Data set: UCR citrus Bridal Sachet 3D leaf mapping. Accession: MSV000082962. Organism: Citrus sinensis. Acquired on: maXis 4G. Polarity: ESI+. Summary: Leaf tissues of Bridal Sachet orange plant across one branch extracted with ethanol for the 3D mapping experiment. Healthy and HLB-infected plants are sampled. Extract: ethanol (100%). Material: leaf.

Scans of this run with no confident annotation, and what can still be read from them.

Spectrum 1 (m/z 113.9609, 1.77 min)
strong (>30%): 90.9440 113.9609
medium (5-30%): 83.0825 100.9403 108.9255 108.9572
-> Likely inorganic or metal-containing ion.

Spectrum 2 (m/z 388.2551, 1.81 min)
strong (>30%): 371.2296 [C16H35O9+ (loss of NH3)]
medium (5-30%): 89.0582 [C4H9O2+] 107.0822 118.0351 133.0866 134.0362 177.0540 [C10H9O3+] 177.1152 178.0571 207.1353 [C13H19O2+ (loss of C3H19NO7)] 281.0524 283.1810 287.1495 317.0696 335.0720 336.1725 356.0839 372.2334 373.2344
weak (<5%): 174.0853 225.0401 313.0558
-> Composition C16H38NO9+; not identified further. Class: Organooxygen compounds. A better scan would help confirm this.

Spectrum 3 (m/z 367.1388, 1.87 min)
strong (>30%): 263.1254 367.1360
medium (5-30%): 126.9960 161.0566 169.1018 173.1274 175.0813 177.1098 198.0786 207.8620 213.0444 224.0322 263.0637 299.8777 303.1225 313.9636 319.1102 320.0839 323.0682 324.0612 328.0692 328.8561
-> Best ion formula, uncertain: C16H24NaO8+. A better scan would help confirm this.

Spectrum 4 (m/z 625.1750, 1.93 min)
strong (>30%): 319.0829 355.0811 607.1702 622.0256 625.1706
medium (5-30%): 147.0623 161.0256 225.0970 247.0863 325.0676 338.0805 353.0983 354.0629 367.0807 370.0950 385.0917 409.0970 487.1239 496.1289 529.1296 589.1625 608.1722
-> Best ion formula, uncertain: C28H33O16+.

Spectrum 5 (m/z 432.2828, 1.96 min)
strong (>30%): 415.2557 [C18H39O10+ (loss of NH3)] 432.2816 [C18H42NO10+ (precursor)]
medium (5-30%): 87.0440 [C4H7O2+] 89.0561 91.0544 [C7H7+] 133.0832 173.0438 [C7H9O5+] 175.0982 180.8421 221.1344 239.1383 243.1208 251.1448 283.1886 [C16H27O4+ (loss of C2H15NO6)] 303.0609 328.9760 372.2155 375.9985 392.8314 398.8486 416.2591 416.9122
-> Likely Nonaethylene glycol, OCCOCCOCCOCCOCCOCCOCCOCCOCCO (C18H38O10, [M+NH4]+). A better scan would help confirm this.
Chance of each structure for C18H38O10 [M+NH4]+: Nonaethylene glycol, OCCOCCOCCOCCOCCOCCOCCOCCOCCO, p=0.81; other, p=0.19

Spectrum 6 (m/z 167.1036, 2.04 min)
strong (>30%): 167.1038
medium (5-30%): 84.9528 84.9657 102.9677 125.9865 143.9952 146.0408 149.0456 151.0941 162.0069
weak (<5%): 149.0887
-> Best ion formula, uncertain: C6H11N6+. A better scan would help confirm this.

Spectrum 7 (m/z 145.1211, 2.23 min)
strong (>30%): 109.0993 [C8H13+ (loss of 2 H2O)]
medium (5-30%): 110.0998 127.1098 [C8H15O+ (loss of H2O)]
weak (<5%): 84.9550 100.0230 107.0811 109.9257 110.8526 121.0224 122.0185 128.1130 145.1197
-> Ion C8H17O2+, likely [M+H]+ of C8H16O2; structure open. A better scan would help confirm this.

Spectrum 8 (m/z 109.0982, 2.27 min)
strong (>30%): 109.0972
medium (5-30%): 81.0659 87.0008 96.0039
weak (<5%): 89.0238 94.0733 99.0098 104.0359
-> [M+Na]+ of C6H14; best candidate, uncertain: Hexane, CCCCCC.

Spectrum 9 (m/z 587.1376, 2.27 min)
strong (>30%): 455.0999 [C23H19O10+ (loss of C3H9NaO4)] 587.1367 [C26H28NaO14+ (precursor)]
medium (5-30%): 283.0602 313.0678 348.0039 387.0386 388.0545 405.0420 437.0773 438.0872 456.1118 519.1340 585.3102
weak (<5%): 208.0190 270.0479 305.0332 365.0930 [C10H21O14+] 443.1428 497.1002 [C23H22NaO11+ (loss of C3H6O3)] 499.0478 [C21H16NaO13+ (loss of C5H12O)] 518.1041 558.3330
-> Best ion formula, uncertain: C26H28NaO14+.
Chance of each structure for C26H28O14 [M+Na]+: O=c1cc(-c2ccc(O)cc2)oc2c(C3OC(CO)C(O)C(O)C3OC3OC(CO)C(O)C3O)c(O)cc(O)c12, p=0.14; other, p=0.86

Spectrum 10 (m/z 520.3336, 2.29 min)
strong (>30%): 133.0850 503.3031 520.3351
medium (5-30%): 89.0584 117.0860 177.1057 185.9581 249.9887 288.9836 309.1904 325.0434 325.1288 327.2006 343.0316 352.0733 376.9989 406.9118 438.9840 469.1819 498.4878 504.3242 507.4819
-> Best ion formula, uncertain: C22H50NO12+. A better scan would help confirm this.

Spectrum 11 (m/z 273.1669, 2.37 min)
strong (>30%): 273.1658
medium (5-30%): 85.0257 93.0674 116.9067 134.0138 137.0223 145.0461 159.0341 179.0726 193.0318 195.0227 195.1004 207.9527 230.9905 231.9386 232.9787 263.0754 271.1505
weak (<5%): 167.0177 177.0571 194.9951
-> Composition C12H26NaO5+; not identified further. This ion alone may not settle the call.

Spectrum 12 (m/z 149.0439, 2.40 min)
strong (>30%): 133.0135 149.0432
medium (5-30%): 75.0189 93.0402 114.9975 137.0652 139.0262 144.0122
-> Best ion formula, uncertain: C5H9O5+. A better scan would help confirm this.

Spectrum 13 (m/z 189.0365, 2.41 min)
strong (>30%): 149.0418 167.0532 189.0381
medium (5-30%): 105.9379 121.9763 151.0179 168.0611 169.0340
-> Likely siloxane background ion.

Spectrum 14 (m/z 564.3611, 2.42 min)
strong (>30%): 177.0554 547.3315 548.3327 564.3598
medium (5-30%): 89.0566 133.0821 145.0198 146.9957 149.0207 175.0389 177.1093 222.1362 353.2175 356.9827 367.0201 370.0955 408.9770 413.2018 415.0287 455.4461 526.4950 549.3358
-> Best ion formula, uncertain: C24H54NO13+. A better scan would help confirm this.

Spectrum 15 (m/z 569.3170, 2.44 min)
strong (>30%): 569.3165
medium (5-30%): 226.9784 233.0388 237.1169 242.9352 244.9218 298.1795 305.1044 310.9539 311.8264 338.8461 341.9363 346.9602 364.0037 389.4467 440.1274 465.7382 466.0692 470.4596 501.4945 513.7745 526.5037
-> Best ion formula, uncertain: C24H50NaO13+. This ion alone may not settle the call.
